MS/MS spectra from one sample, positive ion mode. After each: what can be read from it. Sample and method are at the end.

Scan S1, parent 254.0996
172.097=100 <C8H14NO3+ (C2H3NaO2 lost)>
173.098=8
252.142=9
254.101=33 <C10H17NNaO5+ (precursor)>
What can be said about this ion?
Likely formula C10H17NO5 ([M+Na]+, ion C10H17NNaO5+). A better scan would help confirm this. Elutes at 9.2 min.
Candidates for C10H17NO5 [M+Na]+, with the chance of each: 2-[acetyl(2-acetyloxyethyl)amino]ethyl acetate, CC(=O)OCCN(CCOC(C)=O)C(C)=O 0.35 | other 0.65

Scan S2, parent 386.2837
45.067=4
133.086=3
134.097=38 <C9H12N+>
149.021=8
314.189=9 <C23H24N+ (C5H12 lost)>
315.193=9
386.285=100 <C28H36N+ (precursor)>
Identity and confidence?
Likely formula C28H35N ([M+H]+, ion C28H36N+). A better scan would help confirm this. Elutes at 9.8 min.

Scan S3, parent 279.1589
121.027=10
141.071=4
149.023=100 <C8H5O3+ (C8H18O lost)>
150.025=21
167.037=5
233.130=4
Best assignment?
Likely formula C16H22O4 ([M+H]+, ion C16H23O4+). A better scan would help confirm this. Elutes at 10.0 min.
Candidates for C16H22O4 [M+H]+, with the chance of each: di-sec-butyl phthalate, CCC(C)OC(=O)c1ccccc1C(=O)OC(C)CC 0.21 | Diisobutyl phthalate, CC(C)COC(=O)c1ccccc1C(=O)OCC(C)C 0.09 | Butyl isobutyl phthalate, CCCCOC(=O)c1ccccc1C(=O)OCC(C)C 0.03 | other 0.67

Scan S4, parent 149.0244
121.028=18 <C7H5O2+ (CO lost)>
122.031=2
149.023=100 <C8H5O3+ (precursor)>
Best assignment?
Ion formula C8H5O3+; adduct and structure open. Elutes at 10.0 min.

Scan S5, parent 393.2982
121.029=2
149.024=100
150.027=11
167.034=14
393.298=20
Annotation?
Likely formula C22H42O4 ([M+Na]+, ion C22H42NaO4+). Elutes at 10.1 min.

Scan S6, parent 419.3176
127.146=11
149.024=100 <C8H5O3+>
150.028=5
275.165=18 <C17H23O3+ (C9H20O lost)>
417.246=8
417.312=7
Identity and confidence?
Likely Diisononyl phthalate, CC(C)CCCCCCOC(=O)c1ccccc1C(=O)OCCCCCCC(C)C or a close isomer (C26H42O4, [M+H]+). Class: Benzene and substituted derivatives. Elutes at 10.7 min.
Candidates for C26H42O4 [M+H]+, with the chance of each: Diisononyl phthalate, CC(C)CCCCCCOC(=O)c1ccccc1C(=O)OCCCCCCC(C)C 0.36 | Bis(3,5,5-trimethylhexyl) phthalate, CC(CCOC(=O)c1ccccc1C(=O)OCCC(C)CC(C)(C)C)CC(C)(C)C 0.08 | other 0.56

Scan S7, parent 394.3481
94.065=1
106.066=1
134.097=22 <C9H12N+>
135.100=3
251.166=1
252.182=1
322.253=5 <C23H32N+ (C5H12 lost)>
323.259=4 <C23H33N+•>
325.273=1
355.250=1
394.348=100 <C28H44N+ (precursor)>
Best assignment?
Likely DODPA, CC(C)(C)CC(C)(C)c1ccc(Nc2ccc(C(C)(C)CC(C)(C)C)cc2)cc1 (C28H43N, [M+H]+). Elutes at 11.0 min.
Candidates for C28H43N [M+H]+, with the chance of each: DODPA, CC(C)(C)CC(C)(C)c1ccc(Nc2ccc(C(C)(C)CC(C)(C)C)cc2)cc1 0.70 | CCCCCC(C)(C)c1ccc(Nc2ccc(C(C)(C)CCCCC)cc2)cc1 0.12 | CCC(C)(C)C(C)(C)c1ccc(Nc2ccc(C(C)(C)C(C)(C)CC)cc2)cc1 0.04 | other 0.14

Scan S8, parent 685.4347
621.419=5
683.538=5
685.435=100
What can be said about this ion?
Likely Tris(2,4-di-tert-butylphenyl)phosphate, CC(C)(C)c1ccc(OP(=O)(Oc2ccc(C(C)(C)C)cc2C(C)(C)C)Oc2ccc(C(C)(C)C)cc2C(C)(C)C)c(C(C)(C)C)c1 (C42H63O4P, [M+Na]+). This ion alone may not settle the call. Elutes at 11.2 min.

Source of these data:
Source: Cyanobacteria
MS platform: maXis
Dataset: Cyanobacteria Plate 32 33 34
